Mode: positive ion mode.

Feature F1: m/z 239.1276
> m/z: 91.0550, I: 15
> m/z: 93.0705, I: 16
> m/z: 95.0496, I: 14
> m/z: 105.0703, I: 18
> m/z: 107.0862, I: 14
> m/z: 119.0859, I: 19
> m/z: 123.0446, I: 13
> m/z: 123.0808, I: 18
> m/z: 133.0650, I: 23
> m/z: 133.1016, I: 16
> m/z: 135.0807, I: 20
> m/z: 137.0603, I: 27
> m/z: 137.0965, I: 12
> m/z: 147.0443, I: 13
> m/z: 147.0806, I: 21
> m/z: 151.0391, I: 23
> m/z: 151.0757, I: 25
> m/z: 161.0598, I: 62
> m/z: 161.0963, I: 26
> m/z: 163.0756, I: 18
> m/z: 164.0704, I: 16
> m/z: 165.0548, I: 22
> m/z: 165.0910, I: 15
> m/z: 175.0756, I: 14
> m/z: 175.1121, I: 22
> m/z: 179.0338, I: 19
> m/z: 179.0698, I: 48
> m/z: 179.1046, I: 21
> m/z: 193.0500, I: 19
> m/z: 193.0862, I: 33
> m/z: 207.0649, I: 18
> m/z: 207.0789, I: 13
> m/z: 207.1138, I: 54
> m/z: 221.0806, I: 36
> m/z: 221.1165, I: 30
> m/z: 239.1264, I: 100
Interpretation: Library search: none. No confident formula. Precursor loses C2H6O to 193.0862, CH2O2 + H2O to 175.1121, C5H8O4 to 107.0862, C6H10O4 to 93.0705. Fragments with one fitting formula: 137.0965 C9H13O+, 133.1016 C10H13+, 123.0446 C7H7O2+, 119.0859 C9H11+, 107.0862 C8H11+, 105.0703 C8H9+, 95.0496 C6H7O+, 93.0705 C7H9+, 91.0550 C7H7+. Commonly read as 91.0550 (benzyl or tropylium), though other structures fit. It comes off at 3.2 min.

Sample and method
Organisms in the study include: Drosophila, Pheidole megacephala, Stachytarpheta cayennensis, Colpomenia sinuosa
MS platform: Q Exactive
Material: seawater dissolved organic matter
Method: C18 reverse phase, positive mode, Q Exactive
Extract: methanol (100%)
Latitude and longitude as deposited: 21.64 N, 158.05 W
Study: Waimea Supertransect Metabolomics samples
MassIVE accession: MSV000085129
